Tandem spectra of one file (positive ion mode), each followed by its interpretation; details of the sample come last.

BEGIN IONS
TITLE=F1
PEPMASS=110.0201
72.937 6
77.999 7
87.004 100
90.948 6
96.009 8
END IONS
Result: Likely magnesium adduct ion: MgC2H4N3O+. This scan alone may not settle the call. Elutes at 9.6 min.

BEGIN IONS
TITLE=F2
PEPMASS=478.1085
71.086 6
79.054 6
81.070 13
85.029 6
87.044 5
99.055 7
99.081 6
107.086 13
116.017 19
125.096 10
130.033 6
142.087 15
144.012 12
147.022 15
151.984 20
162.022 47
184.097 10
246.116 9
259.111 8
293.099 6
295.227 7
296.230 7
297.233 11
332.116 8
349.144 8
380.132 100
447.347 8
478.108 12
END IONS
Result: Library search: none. No formula scored well. Mass differences fit H3PO4 to 380.132. By mass alone: 142.087 C7H12NO2+, 107.086 C8H11+, 99.081 C6H11O+, 99.055 C4H7N2O+, 87.044 C4H7O2+, 85.029 C4H5O2+, 81.070 C6H9+, 79.054 C6H7+, 71.086 C5H11+. Elutes at 9.6 min.

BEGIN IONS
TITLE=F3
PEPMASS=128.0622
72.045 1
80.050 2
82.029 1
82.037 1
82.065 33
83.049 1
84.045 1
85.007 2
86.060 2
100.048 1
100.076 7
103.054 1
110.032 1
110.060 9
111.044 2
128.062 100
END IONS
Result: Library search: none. No formula scored well. Elutes at 9.8 min.

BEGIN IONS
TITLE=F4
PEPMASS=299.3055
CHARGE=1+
71.086 7 C5H11+
72.081 69 C4H10N+
81.034 7 C5H5O+
81.070 5 C6H9+
83.086 3
85.101 5 C6H13+
89.108 3
95.086 9 C7H11+
97.102 4
109.029 2
109.101 10 C8H13+
111.044 4
123.117 3
173.118 2
211.206 7 C14H27O+ loss of C4H12N2
228.232 4
281.267 5
282.279 100 C18H36NO+ loss of NH3
299.306 69 precursor
END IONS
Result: Likely formula C18H38N2O ([M+H]+, ion C18H39N2O+). Elutes at 9.8 min.
Chance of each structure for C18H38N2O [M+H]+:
- N-(4-aminobutyl)tetradecanamide, CCCCCCCCCCCCCC(=O)NCCCCN: 0.30
- not listed: 0.70

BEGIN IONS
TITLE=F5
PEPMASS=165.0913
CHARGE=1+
79.055 5 C6H7+ loss of C4H6O2
81.070 10 C6H9+ loss of C4H4O2
91.054 100 C7H7+ loss of C3H6O2
93.070 5 C7H9+ loss of C3H4O2
95.049 11 C6H7O+ loss of C4H6O
95.086 6 C7H11+ loss of C3H2O2
105.070 25 C8H9+ loss of C2H4O2
107.086 5 C8H11+ loss of C2H2O2
109.065 9 C7H9O+ loss of C3H4O
109.101 7 C8H13+ loss of C2O2
111.044 5 C6H7O2+ loss of C4H6
115.964 8
116.972 4
119.049 8 C8H7O+ loss of C2H6O
119.086 14 C9H11+ loss of CH2O2
121.101 3
123.044 8 C7H7O2+ loss of C3H6
123.081 16 C8H11O+ loss of C2H2O
133.065 21 C9H9O+ loss of CH4O
133.975 3
137.060 8 C8H9O2+ loss of C2H4
137.096 11 C9H13O+ loss of CO
137.116 7
142.967 12
147.044 20
147.081 5 C10H11O+ loss of H2O
147.117 6
165.091 43 precursor
END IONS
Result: Likely formula C10H12O2 ([M+H]+, ion C10H13O2+). Elutes at 9.8 min.
Chance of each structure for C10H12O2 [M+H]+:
- Methyl 3-phenylpropionate, COC(=O)CCc1ccccc1: 0.27
- not listed: 0.73

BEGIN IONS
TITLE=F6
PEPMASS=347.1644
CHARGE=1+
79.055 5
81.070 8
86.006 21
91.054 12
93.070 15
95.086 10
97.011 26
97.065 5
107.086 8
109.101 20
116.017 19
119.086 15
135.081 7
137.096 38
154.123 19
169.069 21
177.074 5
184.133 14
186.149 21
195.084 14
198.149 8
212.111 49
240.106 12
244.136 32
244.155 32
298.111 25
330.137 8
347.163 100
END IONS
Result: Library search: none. No formula scored well. By mass alone: 154.123 C9H16NO+, 137.096 C9H13O+, 135.081 C9H11O+, 119.086 C9H11+, 109.101 C8H13+, 107.086 C8H11+, 95.086 C7H11+, 93.070 C7H9+, 91.054 C7H7+, 81.070 C6H9+, 79.055 C6H7+. Elutes at 9.9 min.

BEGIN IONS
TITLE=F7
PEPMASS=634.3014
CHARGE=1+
76.022 75 C2H6NS+
81.070 12 C6H9+
84.045 16 C4H6NO+
97.101 17 C7H13+
107.086 14 C8H11+
109.101 15 C8H13+
116.017 32 C4H6NOS+
125.096 21 C8H13O+
130.050 17 C5H8NO3+
142.032 10 C6H8NOS+
144.012 19 C5H6NO2S+
162.022 69 C5H8NO3S+
165.091 30 C10H13O2+
177.033 12
179.049 100
193.123 19 C12H17O2+
233.059 32
268.137 14 C14H22NO2S+
291.196 56 C18H27O3+
308.091 64
309.206 17 C18H29O4+
315.137 15
366.211 21 C20H32NO3S+
367.195 11
384.221 15 C20H34NO4S+
394.205 14 C21H32NO4S+
469.237 28 C23H37N2O6S+
487.248 46 C23H39N2O7S+
END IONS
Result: Likely formula C28H47N3O11S ([M+H]+, ion C28H48N3O11S+). Likely class: Carboxylic acids and derivatives. Elutes at 9.9 min.

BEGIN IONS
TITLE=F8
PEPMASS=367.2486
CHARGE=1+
71.086 23 C5H11+
79.055 33 C6H7+
81.070 33 C6H9+
91.054 26 C7H7+
93.070 36 C7H9+
95.086 29 C7H11+
97.101 15 C7H13+
99.081 22 C6H11O+
105.070 26 C8H9+
107.086 46 C8H11+
109.101 20 C8H13+
119.086 21 C9H11+
121.101 22 C9H13+
125.096 17 C8H13O+
131.086 22 C10H11+
133.101 38 C10H13+
135.117 16 C10H15+
141.091 24 C8H13O2+
145.101 16 C11H13+
147.117 15 C11H15+
149.096 37 C10H13O+
159.117 20 C12H15+
177.128 18 C12H17O+
179.107 16 C11H15O2+
257.190 18 C18H25O+
275.201 100 C18H27O2+ loss of C3H8O3
293.211 25 C18H29O3+ loss of C3H6O2
367.250 61 precursor
END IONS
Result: Tentatively the lipid MG 18:4;O (C21H34O5, [M+H]+). Elutes at 9.9 min.

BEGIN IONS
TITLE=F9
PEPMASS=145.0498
71.050 22 C4H7O+ loss of C2H2O3
81.034 8 C5H5O+ loss of CH2O2 + H2O
85.029 14 C4H5O2+ loss of C2H4O2
99.044 82 C5H7O2+ loss of CH2O2
100.076 4
101.024 2
103.956 8
117.070 9
121.966 100
122.020 4
127.039 20 C6H7O3+ loss of H2O
145.050 13 precursor
END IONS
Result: Composition C6H9O4+; not identified further. Elutes at 10.0 min.

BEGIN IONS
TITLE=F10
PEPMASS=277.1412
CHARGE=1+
79.054 7 C6H7+
81.070 9 C6H9+
83.086 3 C6H11+
84.960 2
91.054 5 C7H7+
93.070 12 C7H9+
95.049 2 C6H7O+
95.086 8 C7H11+
105.070 6 C8H9+
107.086 8 C8H11+
109.065 2 C7H9O+
109.101 4 C8H13+
119.086 5 C9H11+
121.101 8 C9H13+
123.081 2 C8H11O+
125.097 2 C8H13O+
131.086 2 C10H11+
133.101 5 C10H13+
135.117 7 C10H15+
145.101 3 C11H13+
147.117 3 C11H15+
149.133 5 C11H17+
161.133 3 C12H17+
163.149 2 C12H19+
217.196 4
241.196 2
259.207 2
277.141 100 precursor
END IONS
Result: Likely formula C14H22O4 ([M+Na]+, ion C14H22NaO4+). Elutes at 10.0 min.

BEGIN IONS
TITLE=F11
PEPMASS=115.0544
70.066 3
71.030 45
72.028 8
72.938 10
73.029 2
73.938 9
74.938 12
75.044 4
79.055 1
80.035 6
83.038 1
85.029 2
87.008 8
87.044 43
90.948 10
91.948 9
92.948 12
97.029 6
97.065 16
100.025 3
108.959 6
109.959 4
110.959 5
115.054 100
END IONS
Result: Tentative composition C9H7+. Possibly formed in the source. Elutes at 10.0 min.

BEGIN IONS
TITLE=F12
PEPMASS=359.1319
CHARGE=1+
79.055 2 C6H7+
81.070 6 C6H9+
88.022 2
93.070 2 C7H9+
95.086 4 C7H11+
96.995 1
105.070 2 C8H9+
106.050 11
109.101 2 C8H13+
121.102 2 C9H13+
123.080 2 C8H11O+
123.117 2 C9H15+
125.021 2 C4H6NaO3+
127.000 6 C3H4NaO4+
127.076 1 C7H11O2+
132.048 1
133.101 1 C10H13+
159.059 1
163.040 1 C9H7O3+
167.031 1 C6H8NaO4+
227.054 1 C8H12NaO6+
255.120 11 C11H20NaO5+
256.098 1
261.127 16
271.044 2 C9H12NaO8+ loss of C5H12O
273.131 4 C11H22NaO6+ loss of C3H2O3
315.141 8 C13H24NaO7+ loss of CO2
359.132 100 precursor
END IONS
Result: Tentative composition C14H24NaO9+. This scan alone may not settle the call. Elutes at 10.1 min.

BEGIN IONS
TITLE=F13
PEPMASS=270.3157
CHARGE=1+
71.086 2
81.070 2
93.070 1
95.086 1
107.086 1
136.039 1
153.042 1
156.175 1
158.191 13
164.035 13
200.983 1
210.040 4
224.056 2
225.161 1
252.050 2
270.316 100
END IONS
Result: Composition C18H40N+; not identified further. Elutes at 10.1 min.

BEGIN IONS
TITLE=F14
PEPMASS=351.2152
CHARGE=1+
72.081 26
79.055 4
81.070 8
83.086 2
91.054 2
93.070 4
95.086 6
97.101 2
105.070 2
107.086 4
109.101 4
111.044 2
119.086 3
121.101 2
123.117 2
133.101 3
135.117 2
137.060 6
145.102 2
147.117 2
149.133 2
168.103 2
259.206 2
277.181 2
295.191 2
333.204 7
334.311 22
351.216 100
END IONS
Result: Composition C20H31O5+; not identified further. This scan alone may not settle the call. Elutes at 10.1 min.

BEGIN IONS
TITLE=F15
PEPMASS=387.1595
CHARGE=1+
79.054 9 C6H7+
81.070 11 C6H9+
84.045 8 C4H6NO+
86.006 17 C3H4NS+
91.054 14 C7H7+
93.070 9 C7H9+
95.086 6 C7H11+
97.011 13 C5H5S+
105.070 6 C8H9+
107.086 7 C8H11+
116.017 12 C4H6NOS+
119.086 7 C9H11+
123.027 8 C7H7S+
125.006 16 C6H5OS+
133.101 7 C10H13+
143.028 25 C5H7N2OS+
145.101 9 C11H13+
189.033 68
191.107 92 C12H15O2+
203.090 7 C13H15S+
238.126 9 C13H20NOS+
241.089 15 C12H17O3S+
248.110 20 C14H18NOS+
266.121 54 C14H20NO2S+
294.116 25 C15H20NO3S+ loss of C2H7NO3
323.143 9 C16H23N2O3S+ loss of CH2O2 + H2O
369.149 100 C17H25N2O5S+ loss of H2O
387.159 66 precursor
END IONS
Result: Tentative composition C17H27N2O6S+. Elutes at 10.1 min.

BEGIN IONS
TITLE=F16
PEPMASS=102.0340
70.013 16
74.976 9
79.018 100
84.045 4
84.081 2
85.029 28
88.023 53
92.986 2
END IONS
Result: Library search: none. No formula scored well. Elutes at 10.1 min.

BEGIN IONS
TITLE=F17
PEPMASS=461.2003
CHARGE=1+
79.054 3
81.070 10 C6H9+
91.054 2
93.070 5 C7H9+
95.086 6 C7H11+
98.984 12
107.086 4 C8H11+
109.101 5 C8H13+
119.086 4 C9H11+
121.101 4
123.117 3
127.016 5
133.101 3
145.101 2
149.133 2
155.011 7
163.039 3
183.042 9
213.146 16 C10H22NaO3+
241.142 8 C11H22NaO4+
261.221 3
335.258 15
357.189 4
375.200 32 C16H32NaO8+ loss of C3H2O3
389.251 7
417.210 100 C18H34NaO9+ loss of CO2
447.347 3
461.201 94 precursor
END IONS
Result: Tentative composition C19H34NaO11+. Elutes at 10.2 min.

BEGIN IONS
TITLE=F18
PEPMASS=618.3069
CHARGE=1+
76.022 45 C2H6NS+
81.070 7 C6H9+
84.045 6 C4H6NO+
93.070 8 C7H9+
95.086 5 C7H11+
97.011 5 C5H5S+
109.101 7 C8H13+
116.017 16 C4H6NOS+
125.096 10 C8H13O+
130.050 6 C5H8NO3+
137.096 6 C9H13O+
142.032 5 C6H8NOS+
144.012 13 C5H6NO2S+
145.061 13 C5H9N2O3+
151.058 8 C9H11S+
162.022 48 C5H8NO3S+
169.069 10 C9H13OS+
179.049 100
212.111 5 C11H18NOS+
233.060 17
275.201 8 C18H27O2+
293.211 38 C18H29O3+
308.091 15
369.209 8 C20H33O4S+
386.238 5
447.348 7
471.253 14 C23H39N2O6S+
543.274 5 C26H43N2O8S+ loss of C2H5NO2
END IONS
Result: Tentative composition C28H48N3O10S+. Elutes at 10.2 min.

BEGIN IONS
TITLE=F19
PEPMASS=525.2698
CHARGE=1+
81.034 13 C5H5O+
81.070 13 C6H9+
85.029 15 C4H5O2+
85.065 32 C5H9O+
87.008 7 C3H3O3+
93.070 9 C7H9+
95.086 13 C7H11+
99.081 48 C6H11O+
105.070 10 C8H9+
107.086 10 C8H11+
109.029 13 C6H5O2+
109.101 7 C8H13+
119.086 16 C9H11+
121.101 16 C9H13+
125.096 14 C8H13O+
127.039 19 C6H7O3+
133.102 12 C10H13+
147.117 21 C11H15+
165.128 11 C11H17O+
179.143 11 C12H19O+
185.133 9 C14H17+
199.148 8 C15H19+
201.164 8 C15H21+
259.206 59 C18H27O+
277.141 100
447.345 8
481.199 11
525.269 25 precursor
END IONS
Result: Composition C27H41O10+; not identified further. Elutes at 10.2 min.

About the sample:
Sample origin: Solanum lycopersicum
Acquired on: Q Exactive
Preparation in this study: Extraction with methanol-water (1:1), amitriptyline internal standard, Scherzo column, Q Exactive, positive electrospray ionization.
Sample: material: Placenta; method: Scherzo column, positive ESI, Q Exactive; extract: methanol-water (1:1)
Title: Tomato Endophyte Positive Mode
Repository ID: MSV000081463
